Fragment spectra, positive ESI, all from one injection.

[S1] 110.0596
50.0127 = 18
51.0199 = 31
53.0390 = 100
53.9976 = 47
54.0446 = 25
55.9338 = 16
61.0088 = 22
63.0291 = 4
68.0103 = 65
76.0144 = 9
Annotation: The ion is C6H8NO+. Some main peaks are unassigned, so the spectrum may be mixed. Retention 23 s.

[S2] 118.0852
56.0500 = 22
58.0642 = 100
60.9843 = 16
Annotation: The ion is C5H12NO2+. Retention 18 s.
Peaks: m/z 58.0642 C3H8N+ (loss of C2H4O2); m/z 56.0500 C3H6N+ (loss of C2H6O2)

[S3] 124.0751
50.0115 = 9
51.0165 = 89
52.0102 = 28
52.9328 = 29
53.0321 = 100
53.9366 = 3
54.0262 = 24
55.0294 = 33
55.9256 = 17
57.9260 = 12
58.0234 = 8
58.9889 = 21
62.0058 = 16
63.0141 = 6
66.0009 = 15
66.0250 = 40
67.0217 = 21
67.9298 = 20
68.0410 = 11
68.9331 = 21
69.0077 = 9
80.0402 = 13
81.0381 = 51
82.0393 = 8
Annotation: Tentative composition C7H10NO+. This scan alone may not settle the call. Some main peaks are unassigned, so the spectrum may be mixed. Retention 39 s.

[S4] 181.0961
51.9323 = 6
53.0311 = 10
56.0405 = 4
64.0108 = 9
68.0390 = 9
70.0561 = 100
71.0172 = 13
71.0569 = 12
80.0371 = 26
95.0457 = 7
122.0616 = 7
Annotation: The ion is C9H13N2O2+. This scan alone may not settle the call. Some main peaks are unassigned, so the spectrum may be mixed. Retention 37 s.

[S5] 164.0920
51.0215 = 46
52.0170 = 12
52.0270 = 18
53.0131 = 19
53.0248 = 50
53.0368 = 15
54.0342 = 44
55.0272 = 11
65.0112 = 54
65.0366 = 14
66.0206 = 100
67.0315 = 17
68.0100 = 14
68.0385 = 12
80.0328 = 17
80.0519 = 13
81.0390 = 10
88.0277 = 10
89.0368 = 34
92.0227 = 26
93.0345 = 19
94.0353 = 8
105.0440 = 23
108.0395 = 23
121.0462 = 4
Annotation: [M+H]+ of C7H9N5; best candidate, uncertain: 6-dimethylaminopurine, CN(C)c1ncnc2nc[nH]c12. Retention 38 s.
Peaks: m/z 105.0440 C6H5N2+ (loss of CH5N3); m/z 92.0227 C4H2N3+ (loss of C3H8N2); m/z 54.0342 C3H4N+; m/z 53.0368 C4H5+; m/z 53.0131 C2HN2+; m/z 52.0170 C3H2N+; m/z 51.0215 C4H3+
Possible structures for C7H9N5 [M+H]+ (probability): 6-dimethylaminopurine, CN(C)c1ncnc2nc[nH]c12: 0.57; something else: 0.43

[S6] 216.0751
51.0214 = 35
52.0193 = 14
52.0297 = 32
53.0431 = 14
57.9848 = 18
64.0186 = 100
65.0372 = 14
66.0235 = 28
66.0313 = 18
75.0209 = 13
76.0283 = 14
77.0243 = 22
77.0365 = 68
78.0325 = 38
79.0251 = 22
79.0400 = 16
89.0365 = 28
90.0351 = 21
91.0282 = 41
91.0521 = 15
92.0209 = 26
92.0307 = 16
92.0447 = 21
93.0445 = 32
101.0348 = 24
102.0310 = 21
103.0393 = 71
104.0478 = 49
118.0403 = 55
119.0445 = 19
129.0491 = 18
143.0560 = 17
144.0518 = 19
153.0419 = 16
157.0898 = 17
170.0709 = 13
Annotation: Tentative composition C11H10N3O2+. This scan alone may not settle the call. Retention 43 s.

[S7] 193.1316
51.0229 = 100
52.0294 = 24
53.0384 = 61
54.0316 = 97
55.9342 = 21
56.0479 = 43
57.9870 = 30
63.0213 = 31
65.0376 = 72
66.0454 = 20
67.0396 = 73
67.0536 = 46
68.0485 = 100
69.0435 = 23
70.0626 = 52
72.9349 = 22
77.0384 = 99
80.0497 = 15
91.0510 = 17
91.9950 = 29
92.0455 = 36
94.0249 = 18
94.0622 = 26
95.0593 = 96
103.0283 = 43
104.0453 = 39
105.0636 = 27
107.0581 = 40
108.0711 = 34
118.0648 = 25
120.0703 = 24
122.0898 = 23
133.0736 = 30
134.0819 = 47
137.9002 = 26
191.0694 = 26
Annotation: Likely formula C11H16N2O ([M+H]+, ion C11H17N2O+). This scan alone may not settle the call. Retention 44 s.
Peaks: m/z 118.0648 C8H8N+ (loss of C3H9NO); m/z 95.0593 C5H7N2+ (loss of C6H10O); m/z 80.0497 C5H6N+; m/z 77.0384 C6H5+; m/z 68.0485 C4H6N+; m/z 67.0536 C5H7+; m/z 65.0376 C5H5+; m/z 63.0213 C5H3+; m/z 56.0479 C3H6N+; m/z 53.0384 C4H5+; m/z 51.0229 C4H3+

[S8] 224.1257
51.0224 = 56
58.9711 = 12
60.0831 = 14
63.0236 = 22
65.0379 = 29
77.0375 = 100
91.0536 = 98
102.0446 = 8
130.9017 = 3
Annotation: Tentative composition C12H18NO3+. This scan alone may not settle the call. Retention 19 s.
Peaks: m/z 91.0536 C7H7+; m/z 77.0375 C6H5+; m/z 65.0379 C5H5+; m/z 63.0236 C5H3+; m/z 51.0224 C4H3+

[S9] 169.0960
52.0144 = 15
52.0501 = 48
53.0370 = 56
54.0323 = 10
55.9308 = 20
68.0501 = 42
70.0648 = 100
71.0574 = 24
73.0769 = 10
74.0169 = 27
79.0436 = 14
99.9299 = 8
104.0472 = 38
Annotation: Likely formula C8H12N2O2 ([M+H]+, ion C8H13N2O2+). Retention 40 s.
Peaks: m/z 73.0769 C3H9N2+ (loss of C5H4O2); m/z 70.0648 C4H8N+ (loss of C4H5NO2); m/z 68.0501 C4H6N+; m/z 54.0323 C3H4N+; m/z 53.0370 C4H5+

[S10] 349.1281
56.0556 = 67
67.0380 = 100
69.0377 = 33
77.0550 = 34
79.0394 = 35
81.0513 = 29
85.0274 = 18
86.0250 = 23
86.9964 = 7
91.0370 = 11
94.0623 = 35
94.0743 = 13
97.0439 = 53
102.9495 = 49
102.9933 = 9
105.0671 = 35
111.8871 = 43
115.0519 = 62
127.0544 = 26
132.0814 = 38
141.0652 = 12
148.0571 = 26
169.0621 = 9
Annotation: Small ions: 127.0544 C10H7+, 86.0250 C3H4NO2+. Retention 22 s.

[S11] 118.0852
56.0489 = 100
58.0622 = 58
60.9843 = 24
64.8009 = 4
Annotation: The ion is C5H12NO2+. Retention 18 s.
Peaks: m/z 56.0489 C3H6N+ (loss of C2H6O2)

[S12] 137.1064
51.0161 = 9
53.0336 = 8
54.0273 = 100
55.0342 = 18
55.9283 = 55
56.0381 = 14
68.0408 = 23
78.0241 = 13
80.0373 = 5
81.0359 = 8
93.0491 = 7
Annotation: The ion is C8H13N2+. This scan alone may not settle the call. Some main peaks are unassigned, so the spectrum may be mixed. Retention 35 s.

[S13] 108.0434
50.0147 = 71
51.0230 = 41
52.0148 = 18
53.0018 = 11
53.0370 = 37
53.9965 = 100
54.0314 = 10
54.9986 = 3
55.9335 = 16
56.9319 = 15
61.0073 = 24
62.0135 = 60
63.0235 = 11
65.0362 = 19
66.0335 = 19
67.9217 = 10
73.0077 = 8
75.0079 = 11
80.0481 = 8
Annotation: Likely formula C6H5NO ([M+H]+, ion C6H6NO+). Retention 23 s.
Peaks: m/z 80.0481 C5H6N+ (loss of CO); m/z 66.0335 C4H4N+ (loss of C2H2O); m/z 63.0235 C5H3+ (loss of CH3NO); m/z 53.9965 C2NO+ (loss of C4H6); m/z 53.0370 C4H5+ (loss of C2HNO); m/z 53.0018 C3HO+ (loss of C3H5N); m/z 51.0230 C4H3+ (loss of C2H3NO)

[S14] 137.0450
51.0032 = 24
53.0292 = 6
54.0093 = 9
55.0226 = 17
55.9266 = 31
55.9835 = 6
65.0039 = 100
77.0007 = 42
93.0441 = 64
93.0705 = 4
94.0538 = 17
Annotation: Tentative composition C5H5N4O+. This scan alone may not settle the call. Some main peaks are unassigned, so the spectrum may be mixed. Retention 24 s.

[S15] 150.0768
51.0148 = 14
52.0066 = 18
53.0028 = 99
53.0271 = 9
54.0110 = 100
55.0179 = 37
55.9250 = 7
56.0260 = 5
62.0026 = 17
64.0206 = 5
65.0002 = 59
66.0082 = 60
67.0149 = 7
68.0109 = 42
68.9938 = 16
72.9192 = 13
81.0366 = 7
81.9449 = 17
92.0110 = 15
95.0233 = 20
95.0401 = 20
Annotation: Likely formula C6H7N5 ([M+H]+, ion C6H8N5+). Some main peaks are unassigned, so the spectrum may be mixed. Retention 32 s.

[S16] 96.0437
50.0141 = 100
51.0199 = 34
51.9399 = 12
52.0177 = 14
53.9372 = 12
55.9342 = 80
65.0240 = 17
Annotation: Tentative composition C5H6NO+. Some main peaks are unassigned, so the spectrum may be mixed. Retention 28 s.

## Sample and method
Sample origin: Antarctic bacteria
Mass spectrometer: Agilent QTOF
Run details: medium: YES
Dataset: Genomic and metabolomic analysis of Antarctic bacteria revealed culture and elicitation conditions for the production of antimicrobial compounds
Tags: Metabolome, Antarctic, Bacteria
Repository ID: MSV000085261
